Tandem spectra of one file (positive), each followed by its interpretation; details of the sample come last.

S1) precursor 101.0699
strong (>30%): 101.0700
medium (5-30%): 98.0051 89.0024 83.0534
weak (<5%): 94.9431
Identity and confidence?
Ion formula probably C4H9N2O+. This scan alone may not settle the call. Elutes at 12.4 min.

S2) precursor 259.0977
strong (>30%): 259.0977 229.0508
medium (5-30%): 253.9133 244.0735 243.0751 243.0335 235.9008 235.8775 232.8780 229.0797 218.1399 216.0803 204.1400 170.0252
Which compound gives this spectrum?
The ion is C15H15O4+. This scan alone may not settle the call. Elutes at 12.5 min.

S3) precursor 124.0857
strong (>30%): 124.0856 [C6H10N3+ precursor]
weak (<5%): 115.9650 107.0605 [C6H7N2+ (NH3 lost)] 83.0596 [C4H7N2+ (C2H3N lost)]
Identity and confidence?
Ion formula probably C6H10N3+. This scan alone may not settle the call. Confidence 0.87. Elutes at 12.6 min.

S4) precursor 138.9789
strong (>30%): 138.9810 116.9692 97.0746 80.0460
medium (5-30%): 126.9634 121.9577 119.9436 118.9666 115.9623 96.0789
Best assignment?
Reads as inorganic or metal-containing ion. This scan alone may not settle the call. Confidence 0.61. Elutes at 12.7 min.

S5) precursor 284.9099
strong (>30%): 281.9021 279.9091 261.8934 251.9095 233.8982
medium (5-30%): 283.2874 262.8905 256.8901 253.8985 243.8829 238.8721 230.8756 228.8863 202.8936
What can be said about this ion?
Reads as inorganic or metal-containing ion. This scan alone may not settle the call. Confidence 0.75. Elutes at 12.8 min.

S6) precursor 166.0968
strong (>30%): 166.0980 [C8H12N3O+ precursor] 124.0873 [C6H10N3+ (C2H2O lost)]
medium (5-30%): 149.0716 [C8H9N2O+ (NH3 lost)] 148.0889 135.0598 126.0822 125.0836 125.0474 123.0634 115.9611 111.0929 [C6H11N2+ (C2HNO lost)] 110.0704 [C5H8N3+ (C3H4O lost)] 97.0764 [C5H9N2+ (C3H3NO lost)] 83.0604 [C4H7N2+ (C4H5NO lost)]
Annotation?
Ion C8H12N3O+, likely [M+H]+ of C8H11N3O; structure open. This scan alone may not settle the call. Confidence 0.80. Elutes at 12.8 min.

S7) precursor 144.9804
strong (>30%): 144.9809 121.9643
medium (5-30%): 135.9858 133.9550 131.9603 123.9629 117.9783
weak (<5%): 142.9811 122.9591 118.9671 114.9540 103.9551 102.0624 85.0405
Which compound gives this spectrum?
Reads as inorganic or metal-containing ion. Confidence 0.80. Elutes at 12.8 min.

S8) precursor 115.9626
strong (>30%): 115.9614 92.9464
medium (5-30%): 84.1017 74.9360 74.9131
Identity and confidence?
Reads as inorganic or metal-containing ion. This scan alone may not settle the call. Confidence 0.77. Elutes at 12.8 min.

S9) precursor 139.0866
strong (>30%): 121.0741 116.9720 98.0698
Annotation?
Ion formula probably C7H11N2O+. This scan alone may not settle the call. Elutes at 12.9 min.

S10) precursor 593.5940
strong (>30%): 593.5964 [C38H77N2O2+ precursor] 311.3128 310.3075 [C20H40NO+]
medium (5-30%): 328.3418 327.3345 [C20H43N2O+] 310.2624 309.3273 [C20H41N2+]
weak (<5%): 590.7245 590.6164 486.2197 338.3390 302.8267 228.8967 190.9038
What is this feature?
[M+H]+ of C38H76N2O2; a weak lead is CCCCCCCCCCCCCCCCCC(=O)NCCNC(=O)CCCCCCCCCCCCCCCCC or something close to it. This scan alone may not settle the call. Confidence 0.58. Elutes at 13.0 min.
Candidates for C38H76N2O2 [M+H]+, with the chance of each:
58% CCCCCCCCCCCCCCCCCC(=O)NCCNC(=O)CCCCCCCCCCCCCCCCC
4% N-(2-aminoethyl)-N-octadecanoyloctadecanamide, CCCCCCCCCCCCCCCCCC(=O)N(CCN)C(=O)CCCCCCCCCCCCCCCCC
38% other

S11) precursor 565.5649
strong (>30%): 565.5668 [C36H73N2O2+ precursor] 310.3104 [C20H40NO+] 282.2784 [C18H36NO+]
medium (5-30%): 327.3373 [C20H43N2O+] 311.3166 299.3035 [C18H39N2O+] 283.2801 281.2964 [C18H37N2+] 190.9019
weak (<5%): 465.5313 398.8581 309.3235 [C20H41N2+] 300.3075 80.9452
Which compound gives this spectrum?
[M+H]+ of C36H72N2O2; probably N-[2-(hexadecanoylamino)ethyl]octadecanamide, CCCCCCCCCCCCCCCCCC(=O)NCCNC(=O)CCCCCCCCCCCCCCC or a near isomer. Confidence 0.71. Elutes at 13.0 min.
Candidates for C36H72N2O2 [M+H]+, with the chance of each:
71% N-[2-(hexadecanoylamino)ethyl]octadecanamide, CCCCCCCCCCCCCCCCCC(=O)NCCNC(=O)CCCCCCCCCCCCCCC
29% other

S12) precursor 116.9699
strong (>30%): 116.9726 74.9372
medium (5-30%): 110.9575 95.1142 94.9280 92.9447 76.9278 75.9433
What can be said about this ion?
Reads as inorganic or metal-containing ion. Confidence 0.80. Elutes at 13.1 min.

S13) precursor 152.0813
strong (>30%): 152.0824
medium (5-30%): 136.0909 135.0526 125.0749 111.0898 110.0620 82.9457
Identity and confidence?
Ion formula probably C7H10N3O+. This scan alone may not settle the call. Elutes at 13.2 min.

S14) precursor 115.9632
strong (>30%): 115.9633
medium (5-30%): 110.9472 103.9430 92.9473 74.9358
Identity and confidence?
Reads as inorganic or metal-containing ion. This scan alone may not settle the call. Confidence 0.77. Elutes at 13.4 min.

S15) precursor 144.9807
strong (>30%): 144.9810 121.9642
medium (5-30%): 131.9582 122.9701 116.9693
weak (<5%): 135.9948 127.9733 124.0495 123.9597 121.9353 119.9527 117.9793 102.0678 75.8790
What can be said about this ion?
Reads as inorganic or metal-containing ion. Confidence 0.80. Elutes at 13.4 min.

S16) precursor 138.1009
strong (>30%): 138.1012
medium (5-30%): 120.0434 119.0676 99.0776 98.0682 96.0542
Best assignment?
Ion formula probably C5H13N3Na+. This scan alone may not settle the call. Elutes at 13.4 min.

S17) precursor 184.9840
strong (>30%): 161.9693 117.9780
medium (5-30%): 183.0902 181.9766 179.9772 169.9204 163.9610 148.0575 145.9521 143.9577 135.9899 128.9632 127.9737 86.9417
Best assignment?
Reads as inorganic or metal-containing ion. Confidence 0.80. Elutes at 13.5 min.

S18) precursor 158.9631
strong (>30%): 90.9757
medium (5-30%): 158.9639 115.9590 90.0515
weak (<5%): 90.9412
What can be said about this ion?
Likely salt cluster ion: C2H2O4Na3+. This scan alone may not settle the call. Confidence 0.95. Elutes at 13.5 min.

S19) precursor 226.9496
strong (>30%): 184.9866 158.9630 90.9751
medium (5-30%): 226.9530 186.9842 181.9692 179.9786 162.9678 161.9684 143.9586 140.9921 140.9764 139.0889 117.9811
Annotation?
Reads as inorganic or metal-containing ion. Confidence 0.80. Elutes at 13.5 min.

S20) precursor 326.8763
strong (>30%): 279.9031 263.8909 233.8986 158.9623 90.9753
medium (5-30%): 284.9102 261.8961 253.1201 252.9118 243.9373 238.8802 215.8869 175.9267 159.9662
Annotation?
Likely salt cluster ion: C2H4O4Cl2F3Na3K+. This scan alone may not settle the call. Confidence 0.95. Elutes at 13.8 min.

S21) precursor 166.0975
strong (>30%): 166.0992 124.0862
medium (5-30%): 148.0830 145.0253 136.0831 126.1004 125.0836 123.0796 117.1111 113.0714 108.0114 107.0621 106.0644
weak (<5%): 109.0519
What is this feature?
Losses from the precursor: C2H2O to 124.0862. Formula: undetermined. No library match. Elutes at 13.9 min.

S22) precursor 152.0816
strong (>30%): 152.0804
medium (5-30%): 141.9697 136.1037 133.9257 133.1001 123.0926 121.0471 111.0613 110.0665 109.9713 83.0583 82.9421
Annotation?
Ion formula probably C7H10N3O+. This scan alone may not settle the call. Elutes at 13.9 min.

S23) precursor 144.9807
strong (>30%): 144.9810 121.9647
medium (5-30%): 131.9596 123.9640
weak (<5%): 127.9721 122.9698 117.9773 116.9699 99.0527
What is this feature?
Reads as inorganic or metal-containing ion. Confidence 0.80. Elutes at 14.0 min.

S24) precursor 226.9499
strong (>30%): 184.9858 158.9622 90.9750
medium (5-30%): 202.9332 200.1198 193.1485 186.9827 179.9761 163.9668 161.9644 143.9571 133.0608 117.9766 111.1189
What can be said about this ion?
Reads as inorganic or metal-containing ion. This scan alone may not settle the call. Confidence 0.76. Elutes at 14.0 min.

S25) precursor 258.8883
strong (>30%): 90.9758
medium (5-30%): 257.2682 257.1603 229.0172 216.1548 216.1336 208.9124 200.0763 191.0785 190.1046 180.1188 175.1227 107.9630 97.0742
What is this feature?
Likely salt cluster ion: CH5O4Cl2Na3K+. This scan alone may not settle the call. Confidence 0.94. Elutes at 14.1 min.

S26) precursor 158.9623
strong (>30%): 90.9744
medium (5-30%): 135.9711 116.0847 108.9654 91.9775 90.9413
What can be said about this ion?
Likely salt cluster ion: C2H2O4Na3+. This scan alone may not settle the call. Confidence 0.95. Elutes at 14.1 min.

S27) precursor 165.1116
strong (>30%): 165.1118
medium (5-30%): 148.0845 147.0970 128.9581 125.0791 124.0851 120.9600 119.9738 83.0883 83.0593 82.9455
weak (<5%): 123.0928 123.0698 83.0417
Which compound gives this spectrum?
Losses from the precursor: NH3 to 148.0845. Formula: undetermined. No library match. Elutes at 14.1 min.

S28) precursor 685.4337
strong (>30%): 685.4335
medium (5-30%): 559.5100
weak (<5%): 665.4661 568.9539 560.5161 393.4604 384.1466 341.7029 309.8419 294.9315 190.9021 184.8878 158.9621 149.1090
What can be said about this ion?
The ion is C42H63NaO4P+. This ion alone may not settle the call. Elutes at 14.3 min.

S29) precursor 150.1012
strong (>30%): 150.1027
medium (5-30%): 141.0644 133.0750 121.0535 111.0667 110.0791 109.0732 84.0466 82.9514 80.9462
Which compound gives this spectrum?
Ion formula probably C8H12N3+. This scan alone may not settle the call. Elutes at 14.3 min.

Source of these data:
Organism or sample type: Citrus sinensis
MS platform: maXis 4G
Study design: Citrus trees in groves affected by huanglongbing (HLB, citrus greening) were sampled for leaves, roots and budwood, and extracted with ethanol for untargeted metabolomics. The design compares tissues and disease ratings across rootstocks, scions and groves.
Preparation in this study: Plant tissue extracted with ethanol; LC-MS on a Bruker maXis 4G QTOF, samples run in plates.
Sample: hlb disease rating: 3; genotype: rootstock: Sour Orange; material: Leaf; health: Sick; strain: Parson Brown
Title: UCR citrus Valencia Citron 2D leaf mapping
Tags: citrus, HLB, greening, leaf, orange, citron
